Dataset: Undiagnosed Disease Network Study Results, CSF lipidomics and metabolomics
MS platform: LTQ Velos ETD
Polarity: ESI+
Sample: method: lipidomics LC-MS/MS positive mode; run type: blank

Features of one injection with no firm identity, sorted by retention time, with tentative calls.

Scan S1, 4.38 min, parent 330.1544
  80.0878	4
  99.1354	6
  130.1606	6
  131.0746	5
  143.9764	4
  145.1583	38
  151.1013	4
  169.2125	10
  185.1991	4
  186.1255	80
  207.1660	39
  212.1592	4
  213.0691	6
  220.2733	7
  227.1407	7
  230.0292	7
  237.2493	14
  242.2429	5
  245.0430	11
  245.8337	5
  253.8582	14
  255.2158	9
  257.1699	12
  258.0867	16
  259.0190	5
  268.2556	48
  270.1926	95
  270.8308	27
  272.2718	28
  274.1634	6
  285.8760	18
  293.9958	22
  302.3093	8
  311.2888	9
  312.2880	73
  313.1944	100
Fragments with one fitting formula: 145.1583 C9H21O+, 130.1606 C8H20N+.

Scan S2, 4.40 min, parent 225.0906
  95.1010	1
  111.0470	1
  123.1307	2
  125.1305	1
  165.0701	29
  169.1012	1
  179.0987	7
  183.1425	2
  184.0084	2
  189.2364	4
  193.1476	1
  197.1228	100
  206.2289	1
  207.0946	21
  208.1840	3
Composition C15H13O2+; not identified further. This scan alone may not settle the call. Much of the strong signal is not assigned to this ion.

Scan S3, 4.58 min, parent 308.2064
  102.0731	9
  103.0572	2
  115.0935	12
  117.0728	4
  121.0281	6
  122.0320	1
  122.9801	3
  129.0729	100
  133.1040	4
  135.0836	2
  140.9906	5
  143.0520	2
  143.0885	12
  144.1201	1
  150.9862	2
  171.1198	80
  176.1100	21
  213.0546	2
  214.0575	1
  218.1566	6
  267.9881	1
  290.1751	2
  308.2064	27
Formula candidates: C18H30NOS+ 0.12.

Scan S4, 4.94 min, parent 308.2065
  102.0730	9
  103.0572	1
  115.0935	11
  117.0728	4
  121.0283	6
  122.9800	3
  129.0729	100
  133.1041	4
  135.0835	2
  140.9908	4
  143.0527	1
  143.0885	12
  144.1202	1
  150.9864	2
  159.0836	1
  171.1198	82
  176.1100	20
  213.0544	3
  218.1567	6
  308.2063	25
Formula candidates: C18H30NOS+ 0.12.

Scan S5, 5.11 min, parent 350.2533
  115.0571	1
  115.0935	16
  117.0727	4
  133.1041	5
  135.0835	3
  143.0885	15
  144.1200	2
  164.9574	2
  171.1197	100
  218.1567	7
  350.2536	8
Formula candidates: C21H36NOS+ 0.56. Top candidate: [M+H]+ of C21H35NOS. If C21H36NOS+: peaks explained: 218.1567 C11H24NOS+, 171.1197 C10H19S+, 143.0885 C8H15S+, 133.1041 C7H17S+.

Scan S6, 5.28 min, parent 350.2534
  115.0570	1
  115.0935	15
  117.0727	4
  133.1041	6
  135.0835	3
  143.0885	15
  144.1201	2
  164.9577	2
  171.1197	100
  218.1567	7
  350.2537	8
Formula candidates: C21H36NOS+ 0.14.

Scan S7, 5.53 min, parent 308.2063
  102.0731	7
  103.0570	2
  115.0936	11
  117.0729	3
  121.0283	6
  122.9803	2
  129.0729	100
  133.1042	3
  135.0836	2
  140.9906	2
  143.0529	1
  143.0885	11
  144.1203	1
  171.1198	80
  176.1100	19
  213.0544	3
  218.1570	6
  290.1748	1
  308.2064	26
Formula candidates: C18H30NOS+ 0.15.

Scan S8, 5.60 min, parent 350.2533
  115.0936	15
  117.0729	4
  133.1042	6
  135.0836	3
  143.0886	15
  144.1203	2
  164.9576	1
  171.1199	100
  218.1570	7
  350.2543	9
Formula candidates: C21H36NOS+ 0.57. Top candidate: [M+H]+ of C21H35NOS. If C21H36NOS+: main product ions: 218.1570 C11H24NOS+, 171.1199 C10H19S+, 143.0886 C8H15S+, 133.1042 C7H17S+, 117.0729 C6H13S+.

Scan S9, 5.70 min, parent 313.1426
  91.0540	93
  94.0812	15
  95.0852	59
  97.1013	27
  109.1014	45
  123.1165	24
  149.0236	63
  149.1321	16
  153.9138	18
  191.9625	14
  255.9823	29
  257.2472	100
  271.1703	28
Tentative composition C19H21O4+. Likely class: Benzene and substituted derivatives. (p = 0.76).
Annotated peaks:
  91.0540: C7H7+
  95.0852: C7H11+
  97.1013: C7H13+
  109.1014: C8H13+
  123.1165: C9H15+
  149.0236: C8H5O3+
  149.1321: C11H17+

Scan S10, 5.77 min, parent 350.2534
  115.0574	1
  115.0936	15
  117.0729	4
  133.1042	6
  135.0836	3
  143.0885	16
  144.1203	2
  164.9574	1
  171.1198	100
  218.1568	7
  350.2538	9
Formula candidates: C21H36NOS+ 0.49.

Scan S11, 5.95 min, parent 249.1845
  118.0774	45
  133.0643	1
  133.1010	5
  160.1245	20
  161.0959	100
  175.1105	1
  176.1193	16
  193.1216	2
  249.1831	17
Ion C16H25O2+, likely [M+H]+ of C16H24O2; structure open. (p = 0.77).
Annotated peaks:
  133.1010: C10H13+
  161.0959: C11H13O+ (loss of C5H12O)
  249.1831: precursor

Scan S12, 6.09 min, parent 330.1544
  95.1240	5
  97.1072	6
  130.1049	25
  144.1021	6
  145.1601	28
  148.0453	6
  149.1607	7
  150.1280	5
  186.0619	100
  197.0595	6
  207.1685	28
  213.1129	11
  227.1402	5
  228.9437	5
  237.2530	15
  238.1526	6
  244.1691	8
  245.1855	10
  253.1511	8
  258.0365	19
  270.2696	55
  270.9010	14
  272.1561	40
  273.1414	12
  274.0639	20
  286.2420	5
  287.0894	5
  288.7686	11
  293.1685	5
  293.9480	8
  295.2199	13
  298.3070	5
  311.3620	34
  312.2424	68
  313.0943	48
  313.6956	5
Fragments with one fitting formula: 150.1280 C10H16N+, 145.1601 C9H21O+.

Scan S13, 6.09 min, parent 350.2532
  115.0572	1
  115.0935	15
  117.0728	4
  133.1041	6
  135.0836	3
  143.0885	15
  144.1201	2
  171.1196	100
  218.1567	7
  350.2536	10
Formula candidates: C21H36NOS+ 0.14.

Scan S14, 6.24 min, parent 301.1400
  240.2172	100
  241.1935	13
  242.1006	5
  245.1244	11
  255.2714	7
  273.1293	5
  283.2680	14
Composition C16H22NaO4+; not identified further. This ion alone may not settle the call.

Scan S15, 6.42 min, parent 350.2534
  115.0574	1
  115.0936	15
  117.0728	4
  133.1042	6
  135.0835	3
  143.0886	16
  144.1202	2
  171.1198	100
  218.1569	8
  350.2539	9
Formula candidates: C21H36NOS+ 0.53. Top candidate: [M+H]+ of C21H35NOS. If C21H36NOS+: fragments: 218.1569 C11H24NOS+, 171.1198 C10H19S+, 143.0886 C8H15S+, 133.1042 C7H17S+, 117.0728 C6H13S+.

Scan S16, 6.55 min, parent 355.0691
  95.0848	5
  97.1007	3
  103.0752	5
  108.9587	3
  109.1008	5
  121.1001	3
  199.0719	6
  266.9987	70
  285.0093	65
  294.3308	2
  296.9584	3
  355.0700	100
Reads as siloxane background ion. (p = 0.95)
